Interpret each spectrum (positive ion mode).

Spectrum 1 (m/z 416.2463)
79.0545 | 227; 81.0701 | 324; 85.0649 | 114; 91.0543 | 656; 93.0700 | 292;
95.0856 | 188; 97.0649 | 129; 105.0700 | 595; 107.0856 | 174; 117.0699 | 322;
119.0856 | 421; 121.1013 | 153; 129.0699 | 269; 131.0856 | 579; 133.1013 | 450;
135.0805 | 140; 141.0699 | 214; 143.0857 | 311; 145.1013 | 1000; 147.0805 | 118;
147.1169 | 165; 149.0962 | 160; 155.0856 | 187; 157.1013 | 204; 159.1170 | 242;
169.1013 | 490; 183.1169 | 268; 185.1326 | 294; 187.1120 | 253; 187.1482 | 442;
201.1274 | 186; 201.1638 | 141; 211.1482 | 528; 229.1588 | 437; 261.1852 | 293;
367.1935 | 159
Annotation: C21H38NO5S+; most likely C21H34O5S as [M+NH4]+. No structure assigned. Eluted at 10.6 min.
Peak assignments: 79.0545: C6H7+ | 81.0701: C6H9+ | 85.0649: C5H9O+ | 91.0543: C7H7+ | 93.0700: C7H9+ | 95.0856: C7H11+ | 97.0649: C6H9O+ | 105.0700: C8H9+ | 107.0856: C8H11+ | 117.0699: C9H9+ | 119.0856: C9H11+ | 121.1013: C9H13+ | 129.0699: C10H9+ | 131.0856: C10H11+ | 133.1013: C10H13+ | 135.0805: C9H11O+ | 141.0699: C11H9+ | 143.0857: C11H11+ | 145.1013: C11H13+ | 147.0805: C10H11O+ | 147.1169: C11H15+ | 149.0962: C10H13O+ | 155.0856: C12H11+ | 157.1013: C12H13+ | 159.1170: C12H15+ | 169.1013: C13H13+ | 183.1169: C14H15+ | 185.1326: C14H17+ | 187.1120: C13H15O+ | 187.1482: C14H19+ | 201.1274: C14H17O+ | 201.1638: C15H21+ | 211.1482: C16H19+ | 261.1852: C17H25O2+ | 367.1935: C20H31O4S+ loss of CH7NO

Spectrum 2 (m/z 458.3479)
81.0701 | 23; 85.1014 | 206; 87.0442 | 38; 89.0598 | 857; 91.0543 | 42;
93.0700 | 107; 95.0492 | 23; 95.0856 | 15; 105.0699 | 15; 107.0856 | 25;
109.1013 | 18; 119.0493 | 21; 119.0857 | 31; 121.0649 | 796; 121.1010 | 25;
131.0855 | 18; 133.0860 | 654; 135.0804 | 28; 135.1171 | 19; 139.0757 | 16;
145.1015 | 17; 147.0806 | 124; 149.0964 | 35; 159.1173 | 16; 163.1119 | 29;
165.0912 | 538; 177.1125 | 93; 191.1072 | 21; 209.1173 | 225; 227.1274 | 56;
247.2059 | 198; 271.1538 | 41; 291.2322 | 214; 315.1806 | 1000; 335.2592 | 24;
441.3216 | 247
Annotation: Tentatively CCCCCCCCCc1ccc(OCCOCCOCCOCCOCCO)cc1 or a related isomer (C25H44O6, [M+NH4]+). Likely class: Benzene and substituted derivatives. Eluted at 10.6 min.
Peak assignments: 85.1014: C6H13+ | 91.0543: C7H7+ | 93.0700: C7H9+ | 121.0649: C8H9O+ | 147.0806: C10H11O+ | 165.0912: C10H13O2+ | 209.1173: C12H17O3+ | 227.1274: C12H19O4+ | 247.2059: C17H27O+ | 271.1538: C14H23O5+ | 315.1806: C16H27O6+ | 441.3216: C25H45O6+ loss of NH3
Possible structures for C25H44O6 [M+NH4]+ (probability): 28% CCCCCCC(C)(C)c1ccc(OCCOCCOCCOCCOCCO)cc1 | 14% CCCCCCCCCc1ccc(OCCOCCOCCOCCOCCO)cc1 | 58% not listed

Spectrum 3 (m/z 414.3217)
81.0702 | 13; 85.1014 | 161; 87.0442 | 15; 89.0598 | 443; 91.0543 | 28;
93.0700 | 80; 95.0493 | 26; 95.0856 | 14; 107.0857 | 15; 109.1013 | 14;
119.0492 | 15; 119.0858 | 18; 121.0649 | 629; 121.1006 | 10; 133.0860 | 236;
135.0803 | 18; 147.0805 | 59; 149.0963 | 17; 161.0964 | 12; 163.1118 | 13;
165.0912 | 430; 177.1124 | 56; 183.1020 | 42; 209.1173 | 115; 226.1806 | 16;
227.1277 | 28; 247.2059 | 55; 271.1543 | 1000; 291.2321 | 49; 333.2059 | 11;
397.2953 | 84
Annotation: C23H44NO5+; most likely C23H40O5 as [M+NH4]+. No structure assigned. Eluted at 10.6 min.
Peak assignments: 85.1014: C6H13+ | 93.0700: C7H9+ | 121.0649: C8H9O+ | 147.0805: C10H11O+ | 165.0912: C10H13O2+ | 183.1020: C10H15O3+ | 209.1173: C12H17O3+ | 271.1543: C14H23O5+ | 397.2953: C23H41O5+ loss of NH3
Possible structures for C23H40O5 [M+NH4]+ (probability): 30% CCCCCCC(C)(C)c1ccc(OCCOCCOCCOCCO)cc1 | 70% not listed

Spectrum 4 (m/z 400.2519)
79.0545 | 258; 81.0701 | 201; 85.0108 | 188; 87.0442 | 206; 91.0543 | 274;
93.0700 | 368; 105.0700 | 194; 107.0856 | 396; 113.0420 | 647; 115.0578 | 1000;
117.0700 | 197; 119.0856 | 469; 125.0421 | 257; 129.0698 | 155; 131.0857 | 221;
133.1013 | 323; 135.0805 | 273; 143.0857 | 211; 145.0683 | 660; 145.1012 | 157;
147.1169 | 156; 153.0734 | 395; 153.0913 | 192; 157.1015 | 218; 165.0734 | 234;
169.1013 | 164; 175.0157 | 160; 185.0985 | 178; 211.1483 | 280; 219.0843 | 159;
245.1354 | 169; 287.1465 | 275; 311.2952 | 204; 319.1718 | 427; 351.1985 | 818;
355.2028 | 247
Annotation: Best ion formula, uncertain: C21H38NO4S+. Eluted at 10.6 min.
Peak assignments: 79.0545: C6H7+ | 81.0701: C6H9+ | 85.0108: C4H5S+ | 87.0442: C4H7O2+ | 91.0543: C7H7+ | 93.0700: C7H9+ | 105.0700: C8H9+ | 107.0856: C8H11+ | 113.0420: C6H9S+ | 115.0578: C6H11S+ | 117.0700: C9H9+ | 119.0856: C9H11+ | 125.0421: C7H9S+ | 129.0698: C10H9+ | 131.0857: C10H11+ | 133.1013: C10H13+ | 135.0805: C9H11O+ | 143.0857: C11H11+ | 145.0683: C7H13OS+ | 145.1012: C11H13+ | 147.1169: C11H15+ | 153.0734: C9H13S+ | 153.0913: C9H13O2+ | 157.1015: C12H13+ | 165.0734: C10H13S+ | 169.1013: C13H13+ | 211.1483: C16H19+ | 219.0843: C13H15OS+ | 287.1465: C18H23OS+ | 351.1985: C20H31O3S+ loss of CH7NO

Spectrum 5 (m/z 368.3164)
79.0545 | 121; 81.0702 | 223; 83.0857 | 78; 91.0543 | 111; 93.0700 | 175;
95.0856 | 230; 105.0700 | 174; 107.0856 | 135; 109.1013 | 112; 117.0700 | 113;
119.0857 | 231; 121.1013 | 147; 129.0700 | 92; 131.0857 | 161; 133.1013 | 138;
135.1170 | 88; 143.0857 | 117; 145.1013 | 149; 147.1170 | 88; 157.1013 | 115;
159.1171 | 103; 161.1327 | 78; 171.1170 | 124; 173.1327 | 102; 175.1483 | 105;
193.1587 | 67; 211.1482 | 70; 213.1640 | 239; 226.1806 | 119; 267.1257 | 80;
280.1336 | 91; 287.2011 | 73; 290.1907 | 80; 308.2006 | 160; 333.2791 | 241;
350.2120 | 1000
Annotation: The ion is C22H42NO3+. This scan alone may not settle the call. Eluted at 10.6 min.
Peak assignments: 79.0545: C6H7+ | 81.0702: C6H9+ | 83.0857: C6H11+ | 91.0543: C7H7+ | 93.0700: C7H9+ | 95.0856: C7H11+ | 105.0700: C8H9+ | 107.0856: C8H11+ | 109.1013: C8H13+ | 117.0700: C9H9+ | 119.0857: C9H11+ | 121.1013: C9H13+ | 129.0700: C10H9+ | 131.0857: C10H11+ | 133.1013: C10H13+ | 135.1170: C10H15+ | 143.0857: C11H11+ | 145.1013: C11H13+ | 147.1170: C11H15+ | 157.1013: C12H13+ | 159.1171: C12H15+ | 161.1327: C12H17+ | 171.1170: C13H15+ | 173.1327: C13H17+ | 175.1483: C13H19+ | 193.1587: C13H21O+ | 226.1806: C13H24NO2+ | 333.2791: C22H37O2+ loss of H2O + NH3

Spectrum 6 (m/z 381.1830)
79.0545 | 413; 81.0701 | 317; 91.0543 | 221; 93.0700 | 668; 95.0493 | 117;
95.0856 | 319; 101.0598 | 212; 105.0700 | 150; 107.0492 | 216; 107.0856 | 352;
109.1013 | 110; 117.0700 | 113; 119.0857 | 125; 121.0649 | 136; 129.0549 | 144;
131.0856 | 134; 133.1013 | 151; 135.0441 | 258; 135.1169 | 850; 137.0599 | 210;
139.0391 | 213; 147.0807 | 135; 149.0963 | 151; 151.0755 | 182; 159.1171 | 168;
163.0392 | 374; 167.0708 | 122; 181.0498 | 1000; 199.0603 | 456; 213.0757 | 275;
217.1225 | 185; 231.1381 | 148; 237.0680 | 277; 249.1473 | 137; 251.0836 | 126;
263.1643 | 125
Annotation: Small ions: 167.0708 C9H11O3+, 159.1171 C12H15+, 151.0755 C9H11O2+, 149.0963 C10H13O+, 139.0391 C7H7O3+, 137.0599 C8H9O2+, 135.1169 C10H15+, 133.1013 C10H13+, 131.0856 C10H11+, 129.0549 C6H9O3+, 121.0649 C8H9O+, 119.0857 C9H11+, 117.0700 C9H9+, 109.1013 C8H13+, 107.0856 C8H11+, 107.0492 C7H7O+, 105.0700 C8H9+, 101.0598 C5H9O2+, 95.0856 C7H11+, 95.0493 C6H7O+, 93.0700 C7H9+, 91.0543 C7H7+, 81.0701 C6H9+, 79.0545 C6H7+. Candidate ion formulas, none certain: C20H30O5P+ 0.28. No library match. Eluted at 10.7 min.

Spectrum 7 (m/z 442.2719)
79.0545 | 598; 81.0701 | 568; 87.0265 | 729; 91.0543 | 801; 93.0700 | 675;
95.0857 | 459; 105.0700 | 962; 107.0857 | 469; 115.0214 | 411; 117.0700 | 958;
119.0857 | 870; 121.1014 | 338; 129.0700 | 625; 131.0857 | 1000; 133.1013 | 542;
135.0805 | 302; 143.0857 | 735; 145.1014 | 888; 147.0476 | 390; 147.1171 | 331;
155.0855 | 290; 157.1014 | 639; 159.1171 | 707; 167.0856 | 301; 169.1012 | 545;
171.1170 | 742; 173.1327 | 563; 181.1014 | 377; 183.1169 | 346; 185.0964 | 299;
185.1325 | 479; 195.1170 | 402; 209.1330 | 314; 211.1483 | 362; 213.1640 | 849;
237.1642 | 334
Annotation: Candidate ion formulas, none certain: C23H41NO5P+ 0.74. The first would be C23H40NO5P as [M+H]+. Assuming C23H41NO5P+: peaks explained: 237.1642 C18H21+, 213.1640 C16H21+, 211.1483 C16H19+, 209.1330 C16H17+, 195.1170 C15H15+, 185.1325 C14H17+, 185.0964 C13H13O+, 183.1169 C14H15+, 181.1014 C14H13+, 173.1327 C13H17+, 171.1170 C13H15+, 169.1012 C13H13+, 167.0856 C13H11+, 159.1171 C12H15+, 157.1014 C12H13+, 155.0855 C12H11+, 147.1171 C11H15+, 145.1014 C11H13+, 143.0857 C11H11+, 135.0805 C9H11O+, 133.1013 C10H13+, 131.0857 C10H11+, 129.0700 C10H9+, 121.1014 C9H13+, 119.0857 C9H11+, 117.0700 C9H9+, 107.0857 C8H11+, 105.0700 C8H9+, 95.0857 C7H11+, 93.0700 C7H9+, 91.0543 C7H7+, 81.0701 C6H9+, 79.0545 C6H7+. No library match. Eluted at 10.7 min.

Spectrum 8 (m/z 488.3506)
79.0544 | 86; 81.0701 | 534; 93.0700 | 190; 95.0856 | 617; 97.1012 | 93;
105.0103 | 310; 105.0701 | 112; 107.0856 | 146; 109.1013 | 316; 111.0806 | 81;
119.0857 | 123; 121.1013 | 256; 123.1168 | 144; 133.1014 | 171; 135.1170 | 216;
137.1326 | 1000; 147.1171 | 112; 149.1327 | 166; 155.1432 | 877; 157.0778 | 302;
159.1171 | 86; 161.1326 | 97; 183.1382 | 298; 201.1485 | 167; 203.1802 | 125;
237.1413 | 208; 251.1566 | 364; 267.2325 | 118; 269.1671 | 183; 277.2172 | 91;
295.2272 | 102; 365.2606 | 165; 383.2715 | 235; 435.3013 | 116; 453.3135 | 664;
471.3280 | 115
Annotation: Precursor loses H2O + NH3 to 453.3135. Small ions: 161.1326 C12H17+, 159.1171 C12H15+, 155.1432 C10H19O+, 149.1327 C11H17+, 147.1171 C11H15+, 137.1326 C10H17+, 135.1170 C10H15+, 133.1014 C10H13+, 123.1168 C9H15+, 121.1013 C9H13+, 119.0857 C9H11+, 111.0806 C7H11O+, 109.1013 C8H13+, 107.0856 C8H11+, 105.0701 C8H9+, 97.1012 C7H13+, 95.0856 C7H11+, 93.0700 C7H9+, 81.0701 C6H9+, 79.0544 C6H7+. Candidate ion formulas, none certain: C27H51ClNO4+ 0.44. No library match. Eluted at 10.7 min.

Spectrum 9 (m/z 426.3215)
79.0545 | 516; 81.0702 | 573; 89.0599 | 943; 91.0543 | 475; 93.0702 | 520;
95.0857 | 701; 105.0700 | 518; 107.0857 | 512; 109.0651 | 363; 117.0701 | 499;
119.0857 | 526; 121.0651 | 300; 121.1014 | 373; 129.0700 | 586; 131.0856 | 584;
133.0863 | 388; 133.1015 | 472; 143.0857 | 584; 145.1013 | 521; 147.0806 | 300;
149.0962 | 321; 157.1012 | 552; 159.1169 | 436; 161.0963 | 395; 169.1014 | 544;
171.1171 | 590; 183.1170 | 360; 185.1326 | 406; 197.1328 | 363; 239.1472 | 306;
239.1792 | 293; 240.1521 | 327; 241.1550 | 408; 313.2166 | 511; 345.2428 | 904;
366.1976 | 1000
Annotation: C24H44NO5+; most likely C24H40O5 as [M+NH4]+. No structure assigned. Eluted at 10.7 min.
Peak assignments: 79.0545: C6H7+ | 81.0702: C6H9+ | 91.0543: C7H7+ | 93.0702: C7H9+ | 95.0857: C7H11+ | 105.0700: C8H9+ | 107.0857: C8H11+ | 109.0651: C7H9O+ | 117.0701: C9H9+ | 119.0857: C9H11+ | 121.0651: C8H9O+ | 121.1014: C9H13+ | 129.0700: C10H9+ | 131.0856: C10H11+ | 133.1015: C10H13+ | 143.0857: C11H11+ | 145.1013: C11H13+ | 147.0806: C10H11O+ | 149.0962: C10H13O+ | 157.1012: C12H13+ | 159.1169: C12H15+ | 161.0963: C11H13O+ | 169.1014: C13H13+ | 171.1171: C13H15+ | 183.1170: C14H15+ | 185.1326: C14H17+ | 197.1328: C15H17+ | 313.2166: C21H29O2+ | 345.2428: C22H33O3+ loss of C2H11NO2

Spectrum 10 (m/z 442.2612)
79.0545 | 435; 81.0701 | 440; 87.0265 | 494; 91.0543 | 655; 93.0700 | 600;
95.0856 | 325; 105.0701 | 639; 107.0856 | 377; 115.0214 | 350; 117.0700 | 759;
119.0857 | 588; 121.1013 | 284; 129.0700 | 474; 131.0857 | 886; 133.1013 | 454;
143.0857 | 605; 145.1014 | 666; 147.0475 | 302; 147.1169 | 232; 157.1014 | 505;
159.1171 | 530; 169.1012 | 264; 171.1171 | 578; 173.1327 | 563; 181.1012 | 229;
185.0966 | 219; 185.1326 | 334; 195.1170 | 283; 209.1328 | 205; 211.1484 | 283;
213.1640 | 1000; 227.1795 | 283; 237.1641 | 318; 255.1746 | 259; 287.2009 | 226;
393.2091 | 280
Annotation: C23H40NO5S+; most likely C23H36O5S as [M+NH4]+. No structure assigned. Eluted at 10.7 min.
Peak assignments: 79.0545: C6H7+ | 81.0701: C6H9+ | 87.0265: C4H7S+ | 91.0543: C7H7+ | 93.0700: C7H9+ | 95.0856: C7H11+ | 105.0701: C8H9+ | 107.0856: C8H11+ | 115.0214: C5H7OS+ | 117.0700: C9H9+ | 119.0857: C9H11+ | 121.1013: C9H13+ | 129.0700: C10H9+ | 131.0857: C10H11+ | 133.1013: C10H13+ | 143.0857: C11H11+ | 145.1014: C11H13+ | 147.0475: C6H11O2S+ | 147.1169: C11H15+ | 157.1014: C12H13+ | 159.1171: C12H15+ | 169.1012: C13H13+ | 171.1171: C13H15+ | 173.1327: C13H17+ | 181.1012: C14H13+ | 185.0966: C13H13O+ | 185.1326: C14H17+ | 195.1170: C15H15+ | 209.1328: C16H17+ | 211.1484: C16H19+ | 213.1640: C16H21+ | 227.1795: C17H23+ | 237.1641: C18H21+ | 287.2009: C19H27O2+ | 393.2091: C22H33O4S+ loss of CH7NO

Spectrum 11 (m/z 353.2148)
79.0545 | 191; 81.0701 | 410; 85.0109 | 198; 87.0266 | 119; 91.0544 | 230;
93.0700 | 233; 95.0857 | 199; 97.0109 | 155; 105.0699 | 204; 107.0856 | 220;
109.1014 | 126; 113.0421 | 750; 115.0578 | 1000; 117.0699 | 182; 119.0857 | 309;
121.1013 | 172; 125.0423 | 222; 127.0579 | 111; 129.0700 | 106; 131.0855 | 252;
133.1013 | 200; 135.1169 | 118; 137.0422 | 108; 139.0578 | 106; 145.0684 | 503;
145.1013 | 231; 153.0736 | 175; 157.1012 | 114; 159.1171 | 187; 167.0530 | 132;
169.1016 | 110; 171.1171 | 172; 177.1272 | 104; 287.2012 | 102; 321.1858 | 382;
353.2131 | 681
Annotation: Small ions: 159.1171 C12H15+, 145.1013 C11H13+, 135.1169 C10H15+, 133.1013 C10H13+, 131.0855 C10H11+, 129.0700 C10H9+, 121.1013 C9H13+, 119.0857 C9H11+, 117.0699 C9H9+, 109.1014 C8H13+, 107.0856 C8H11+, 105.0699 C8H9+, 95.0857 C7H11+, 93.0700 C7H9+, 91.0544 C7H7+, 81.0701 C6H9+, 79.0545 C6H7+. Candidate ion formulas, none certain: C20H33O3S+ 0.42. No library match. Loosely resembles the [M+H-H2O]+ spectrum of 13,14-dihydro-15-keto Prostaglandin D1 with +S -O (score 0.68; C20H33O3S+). Eluted at 10.7 min.

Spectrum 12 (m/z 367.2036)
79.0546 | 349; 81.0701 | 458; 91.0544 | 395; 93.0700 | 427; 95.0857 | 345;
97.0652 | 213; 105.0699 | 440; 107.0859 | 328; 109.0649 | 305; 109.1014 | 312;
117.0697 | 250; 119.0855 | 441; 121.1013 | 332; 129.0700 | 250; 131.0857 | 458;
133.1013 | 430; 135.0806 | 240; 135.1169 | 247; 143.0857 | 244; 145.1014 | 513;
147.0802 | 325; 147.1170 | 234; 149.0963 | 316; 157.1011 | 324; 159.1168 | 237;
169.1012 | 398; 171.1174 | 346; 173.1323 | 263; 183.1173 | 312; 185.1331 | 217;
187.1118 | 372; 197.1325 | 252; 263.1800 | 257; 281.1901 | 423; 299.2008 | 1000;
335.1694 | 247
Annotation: Candidate ion formulas, none certain: C20H32O4P+ 0.85; C21H32ClO3+ 0.11. The first would be C20H31O4P as [M+H]+. Assuming C20H32O4P+: assigned ions: 281.1901 C20H25O+, 263.1800 C20H23+, 197.1325 C15H17+, 187.1118 C13H15O+, 185.1331 C14H17+, 183.1173 C14H15+, 173.1323 C13H17+, 171.1174 C13H15+, 169.1012 C13H13+, 159.1168 C12H15+, 157.1011 C12H13+, 149.0963 C10H13O+, 147.1170 C11H15+, 147.0802 C10H11O+, 145.1014 C11H13+, 143.0857 C11H11+, 135.1169 C10H15+, 135.0806 C9H11O+, 133.1013 C10H13+, 131.0857 C10H11+, 129.0700 C10H9+, 121.1013 C9H13+, 119.0855 C9H11+, 117.0697 C9H9+, 109.1014 C8H13+, 109.0649 C7H9O+, 107.0859 C8H11+, 105.0699 C8H9+, 97.0652 C6H9O+, 95.0857 C7H11+, 93.0700 C7H9+, 91.0544 C7H7+, 81.0701 C6H9+, 79.0546 C6H7+. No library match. Eluted at 10.8 min.

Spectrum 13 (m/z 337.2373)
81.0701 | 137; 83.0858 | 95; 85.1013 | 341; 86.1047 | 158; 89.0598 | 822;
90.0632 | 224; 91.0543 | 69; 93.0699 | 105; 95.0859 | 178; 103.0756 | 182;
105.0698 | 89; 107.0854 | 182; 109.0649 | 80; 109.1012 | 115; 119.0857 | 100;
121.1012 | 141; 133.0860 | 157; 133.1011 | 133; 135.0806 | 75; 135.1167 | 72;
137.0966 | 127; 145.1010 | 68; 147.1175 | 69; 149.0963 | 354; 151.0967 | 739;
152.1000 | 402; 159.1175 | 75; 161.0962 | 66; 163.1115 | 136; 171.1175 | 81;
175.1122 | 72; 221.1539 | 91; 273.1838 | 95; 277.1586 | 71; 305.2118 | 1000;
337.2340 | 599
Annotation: Precursor loses CH4O to 305.2118. Candidate ion formulas, none certain: C20H33O4+ 0.69. Assuming C20H33O4+: assigned ions: 305.2118 C19H29O3+, 221.1539 C14H21O2+, 175.1122 C12H15O+, 171.1175 C13H15+, 163.1115 C11H15O+, 161.0962 C11H13O+, 159.1175 C12H15+, 151.0967 C6H15O4+, 149.0963 C10H13O+, 147.1175 C11H15+, 145.1010 C11H13+, 137.0966 C9H13O+, 135.1167 C10H15+, 135.0806 C9H11O+, 133.1011 C10H13+, 121.1012 C9H13+, 119.0857 C9H11+, 109.1012 C8H13+, 109.0649 C7H9O+, 107.0854 C8H11+, 105.0698 C8H9+, 103.0756 C5H11O2+, 95.0859 C7H11+, 93.0699 C7H9+, 91.0543 C7H7+, 85.1013 C6H13+, 83.0858 C6H11+, 81.0701 C6H9+. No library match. Eluted at 10.8 min.

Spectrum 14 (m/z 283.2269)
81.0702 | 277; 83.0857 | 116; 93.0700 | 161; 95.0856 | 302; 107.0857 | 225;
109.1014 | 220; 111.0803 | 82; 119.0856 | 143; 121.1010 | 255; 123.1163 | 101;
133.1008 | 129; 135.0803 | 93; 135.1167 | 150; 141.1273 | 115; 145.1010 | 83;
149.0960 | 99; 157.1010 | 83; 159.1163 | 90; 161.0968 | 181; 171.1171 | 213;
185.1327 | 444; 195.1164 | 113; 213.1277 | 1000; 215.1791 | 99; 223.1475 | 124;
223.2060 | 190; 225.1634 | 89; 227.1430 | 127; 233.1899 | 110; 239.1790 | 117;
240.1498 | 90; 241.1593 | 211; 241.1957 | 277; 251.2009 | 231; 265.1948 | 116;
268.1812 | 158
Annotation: Best ion formula, uncertain: C17H31O3+. Eluted at 10.8 min.
Peak assignments: 81.0702: C6H9+ | 83.0857: C6H11+ | 93.0700: C7H9+ | 95.0856: C7H11+ | 107.0857: C8H11+ | 109.1014: C8H13+ | 111.0803: C7H11O+ | 119.0856: C9H11+ | 121.1010: C9H13+ | 123.1163: C9H15+ | 133.1008: C10H13+ | 135.0803: C9H11O+ | 135.1167: C10H15+ | 141.1273: C9H17O+ | 145.1010: C11H13+ | 149.0960: C10H13O+ | 185.1327: C14H17+ loss of C3H14O3 | 215.1791: C16H23+ loss of CH8O3 | 223.2060: C15H27O+ loss of C2H4O2 | 233.1899: C16H25O+ loss of CH6O2 | 251.2009: C16H27O2+ loss of CH4O
Possible structures for C17H30O3 [M+H]+ (probability): 34% 6-Oxabicyclo[3.1.0]hexane-2-undecanoic acid methyl ester, COC(=O)CCCCCCCCCCC1CCC2OC12 | 3% methyl 11-hydroxy-3,7,11-trimethyltrideca-2,4-dienoate, CCC(C)(O)CCCC(C)CC=CC(C)=CC(=O)OC | 63% not listed

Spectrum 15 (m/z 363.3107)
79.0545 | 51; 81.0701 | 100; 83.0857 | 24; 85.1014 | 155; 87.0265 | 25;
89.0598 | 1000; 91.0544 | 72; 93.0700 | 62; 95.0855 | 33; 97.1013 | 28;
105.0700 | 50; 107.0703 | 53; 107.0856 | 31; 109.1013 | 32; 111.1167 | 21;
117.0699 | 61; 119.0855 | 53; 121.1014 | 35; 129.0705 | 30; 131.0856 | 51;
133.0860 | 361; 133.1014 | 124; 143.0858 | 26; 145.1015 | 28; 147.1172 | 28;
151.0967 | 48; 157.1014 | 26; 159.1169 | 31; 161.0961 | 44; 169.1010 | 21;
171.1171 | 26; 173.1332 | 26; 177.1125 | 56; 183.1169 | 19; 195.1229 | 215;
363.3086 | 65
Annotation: Tentatively 3,6,9,12-Tetraoxatetracosan-1-ol, CCCCCCCCCCCCOCCOCCOCCOCCO or a related isomer (C20H42O5, [M+H]+). Likely class: Organooxygen compounds. Eluted at 10.8 min.
Peak assignments: 79.0545: C6H7+ | 81.0701: C6H9+ | 85.1014: C6H13+ | 91.0544: C7H7+ | 93.0700: C7H9+ | 105.0700: C8H9+ | 107.0703: C4H11O3+ | 117.0699: C9H9+ | 119.0855: C9H11+ | 131.0856: C10H11+ | 133.1014: C10H13+ | 151.0967: C6H15O4+ | 195.1229: C8H19O5+ | 363.3086: C20H43O5+ (precursor)
Possible structures for C20H42O5 [M+H]+ (probability): 30% 3,6,9,12-Tetraoxatetracosan-1-ol, CCCCCCCCCCCCOCCOCCOCCOCCO | 3% 2-[2-[2-[2-(3-methylundecoxy)ethoxy]ethoxy]ethoxy]ethanol, CCCCCCCCC(C)CCOCCOCCOCCOCCO | 67% not listed

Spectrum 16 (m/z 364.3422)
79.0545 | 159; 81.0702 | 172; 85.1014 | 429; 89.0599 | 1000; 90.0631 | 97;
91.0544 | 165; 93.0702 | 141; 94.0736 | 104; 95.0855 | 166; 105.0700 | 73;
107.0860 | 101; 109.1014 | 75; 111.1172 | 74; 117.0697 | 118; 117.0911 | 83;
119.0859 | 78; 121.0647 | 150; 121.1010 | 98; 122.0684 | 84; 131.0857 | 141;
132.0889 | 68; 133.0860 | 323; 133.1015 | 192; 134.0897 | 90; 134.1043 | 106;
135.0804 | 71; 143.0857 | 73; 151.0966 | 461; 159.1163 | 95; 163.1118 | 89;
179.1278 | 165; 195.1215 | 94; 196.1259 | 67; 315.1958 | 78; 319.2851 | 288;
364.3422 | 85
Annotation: Best ion formula, uncertain: C20H46NO4+. Eluted at 10.8 min.
Peak assignments: 79.0545: C6H7+ | 81.0702: C6H9+ | 85.1014: C6H13+ | 91.0544: C7H7+ | 93.0702: C7H9+ | 95.0855: C7H11+ | 105.0700: C8H9+ | 107.0860: C8H11+ | 109.1014: C8H13+ | 111.1172: C8H15+ | 117.0911: C6H13O2+ | 119.0859: C9H11+ | 121.1010: C9H13+ | 133.1015: C10H13+ | 151.0966: C6H15O4+ | 179.1278: C8H19O4+ | 319.2851: C18H39O4+ loss of C2H7N | 364.3422: C20H46NO4+ (precursor)
Possible structures for C20H42O4 [M+NH4]+ (probability): 38% 2-[2-(2-tetradecoxyethoxy)ethoxy]ethanol, CCCCCCCCCCCCCCOCCOCCOCCO | 62% not listed

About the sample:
Source given for the study: Ocean Environmental Samples
Mass spectrometer: Q Exactive
Sample: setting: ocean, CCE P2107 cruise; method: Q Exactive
Dataset: 220420 CCEP2107JA EnvMetabOrbi
Tags: Ocean
